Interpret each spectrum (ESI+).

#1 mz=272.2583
INTENSE (25-100%) | 272.2582 [precursor]
MODERATE (5-25%) | 254.2482 [C16H32NO+ (loss of H2O)]; 60.0447 [C2H6NO+]; 237.1849; 254.2111; 100.0756 [C5H10NO+]
FAINT (0-5%) | 95.0855 [C7H11+]; 237.2211 [C16H29O+ (loss of H2O + NH3)]; 255.1956; 228.2325 [C14H30NO+ (loss of C2H4O)]; 109.1012 [C8H13+]; 57.0703 [C4H9+]; 81.0699 [C6H9+]; 255.2326; 236.2373 [C16H30N+ (loss of 2 H2O)]; 71.0855 [C5H11+]; 167.1432; 182.2099; 105.9824; 157.1585 [C10H21O+]; 87.0802 [C5H11O+]; 136.8567; 94.0955; 79.9224; 58.0655 [C3H8N+]
ID: C16H34NO2+; most likely C16H33NO2 as [M+H]+. No structure assigned. Retention time: 239 s.

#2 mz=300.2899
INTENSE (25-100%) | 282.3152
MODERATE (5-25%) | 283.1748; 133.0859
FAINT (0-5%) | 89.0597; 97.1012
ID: Composition C18H38NO2+; not identified further. This scan alone may not settle the call. Retention time: 283 s.

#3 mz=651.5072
INTENSE (25-100%) | 651.5090 [precursor]; 510.4882 [C32H64NO3+]
MODERATE (5-25%) | 226.9515; 582.8755
FAINT (0-5%) | 431.7106; 642.0896; 514.8881; 570.7096; 282.3156 [C19H40N+]; 240.9663; 94.9051; 273.8127; 71.1001; 162.0004; 51.9736
ID: A weak lead: PE-Cer 32:0;O3, C34H71N2O7P, [M+H]+. Retention time: 446 s.

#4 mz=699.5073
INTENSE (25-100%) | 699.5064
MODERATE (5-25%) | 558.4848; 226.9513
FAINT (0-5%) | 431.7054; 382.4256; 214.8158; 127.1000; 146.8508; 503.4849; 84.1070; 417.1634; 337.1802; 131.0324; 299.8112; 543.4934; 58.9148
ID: Composition C38H72N2O7P+; not identified further. This scan alone may not settle the call. Retention time: 447 s.

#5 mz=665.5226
INTENSE (25-100%) | 665.5226 [precursor]; 524.5044 [C33H66NO3+]
FAINT (0-5%) | 642.0997; 274.1748; 410.2610; 438.8017; 196.2508; 168.0987; 533.9588; 156.0832; 148.9787; 299.1969 [C15H27N2O4+]; 150.1664
ID: A weak lead: PE-Cer 33:0;O3, C35H73N2O7P, [M+H]+. Retention time: 459 s.

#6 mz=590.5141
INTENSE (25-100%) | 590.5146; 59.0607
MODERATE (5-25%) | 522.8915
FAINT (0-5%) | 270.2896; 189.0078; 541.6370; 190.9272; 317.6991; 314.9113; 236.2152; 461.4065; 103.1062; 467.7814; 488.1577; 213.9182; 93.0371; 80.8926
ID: Ion formula probably C37H68NO4+. This scan alone may not settle the call. Retention time: 465 s.

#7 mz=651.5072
INTENSE (25-100%) | 651.5099 [precursor]; 510.4883 [C32H64NO3+]
MODERATE (5-25%) | 525.5063; 642.0991; 510.4515 [C31H60NO4+]; 226.9506; 456.2233; 395.0511; 431.7084; 575.8779; 406.0956; 142.1263; 266.7022; 145.9747
FAINT (0-5%) | 215.9308; 406.2313; 55.0425
ID: A weak lead: PE-Cer 32:0;O3, C34H71N2O7P, [M+H]+. Retention time: 467 s.

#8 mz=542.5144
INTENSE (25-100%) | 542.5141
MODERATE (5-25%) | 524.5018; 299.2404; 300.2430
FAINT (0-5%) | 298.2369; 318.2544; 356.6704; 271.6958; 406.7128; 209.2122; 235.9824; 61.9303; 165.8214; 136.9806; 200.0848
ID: Ion formula probably C33H68NO4+. Retention time: 489 s.

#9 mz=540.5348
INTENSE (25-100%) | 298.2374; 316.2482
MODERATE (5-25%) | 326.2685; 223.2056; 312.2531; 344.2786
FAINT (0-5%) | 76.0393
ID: Likely inorganic or metal-containing ion. This scan alone may not settle the call. Retention time: 490 s.

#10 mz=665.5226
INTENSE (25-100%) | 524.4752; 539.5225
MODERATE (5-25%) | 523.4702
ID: Composition C35H74N2O7P+; not identified further. This scan alone may not settle the call. Retention time: 494 s.

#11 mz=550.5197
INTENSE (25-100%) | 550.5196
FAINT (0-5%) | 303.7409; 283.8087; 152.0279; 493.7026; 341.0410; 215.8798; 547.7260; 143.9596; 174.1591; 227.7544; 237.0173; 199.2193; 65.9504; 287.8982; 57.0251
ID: Likely inorganic or metal-containing ion. Retention time: 497 s.

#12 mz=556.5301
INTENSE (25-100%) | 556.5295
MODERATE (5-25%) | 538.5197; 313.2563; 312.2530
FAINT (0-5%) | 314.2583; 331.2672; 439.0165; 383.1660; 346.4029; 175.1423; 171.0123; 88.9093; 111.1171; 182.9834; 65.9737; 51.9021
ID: A weak lead: Cer 34:0;O3, C34H69NO4, [M+H]+. Retention time: 505 s.

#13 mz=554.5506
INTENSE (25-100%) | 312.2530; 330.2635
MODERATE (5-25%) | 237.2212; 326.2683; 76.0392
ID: Composition C35H72NO3+; not identified further. This scan alone may not settle the call. Some main peaks are unassigned, so the spectrum may be mixed. Retention time: 507 s.

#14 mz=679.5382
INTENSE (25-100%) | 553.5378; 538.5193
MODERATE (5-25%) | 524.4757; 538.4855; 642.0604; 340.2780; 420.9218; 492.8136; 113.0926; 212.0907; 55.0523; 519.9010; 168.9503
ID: Ion formula probably C36H76N2O7P+. Retention time: 509 s.

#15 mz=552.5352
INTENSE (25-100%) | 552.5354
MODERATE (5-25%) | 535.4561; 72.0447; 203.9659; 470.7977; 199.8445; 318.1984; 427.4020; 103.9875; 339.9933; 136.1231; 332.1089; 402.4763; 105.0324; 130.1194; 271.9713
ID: Composition C35H70NO3+; not identified further. This scan alone may not settle the call. Retention time: 514 s.

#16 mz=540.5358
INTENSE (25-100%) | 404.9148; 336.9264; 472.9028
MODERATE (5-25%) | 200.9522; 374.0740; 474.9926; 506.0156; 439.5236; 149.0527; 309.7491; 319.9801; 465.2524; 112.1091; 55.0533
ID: Likely inorganic or metal-containing ion. Retention time: 524 s.

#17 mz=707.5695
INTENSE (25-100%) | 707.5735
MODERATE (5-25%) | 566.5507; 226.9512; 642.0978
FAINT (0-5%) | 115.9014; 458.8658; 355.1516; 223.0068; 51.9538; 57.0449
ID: Losses from the precursor: C2H8NO4P to 566.5507. Low-mass fragments fit 57.0449 C2H5N2+. Formula: undetermined. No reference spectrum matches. Retention time: 528 s.

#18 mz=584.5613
INTENSE (25-100%) | 549.4873; 313.2733 [C19H37O3+]; 311.2579 [C19H35O3+]; 339.2890; 285.2419 [C17H33O3+]
MODERATE (5-25%) | 567.4977
FAINT (0-5%) | 341.0400; 226.9515
ID: Ion formula probably C36H74NO4+. Retention time: 551 s.

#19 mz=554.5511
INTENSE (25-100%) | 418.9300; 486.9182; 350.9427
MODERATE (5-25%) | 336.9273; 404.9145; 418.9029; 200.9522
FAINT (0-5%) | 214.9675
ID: Likely inorganic or metal-containing ion. Retention time: 562 s.

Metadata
Species named by the depositors: Bacteroidetes
Mass spectrometer: Q Exactive
Preparation in this study: Q Exactive LC-MS/MS of sphingolipid standards and a Bacteroides extract at stepped collision energies of 10 to 50.
Genotype: wild type
Method: MS/MS collision energy 10
Title: Analysis of sphingolipids produced by commensal Bacteroides
Repository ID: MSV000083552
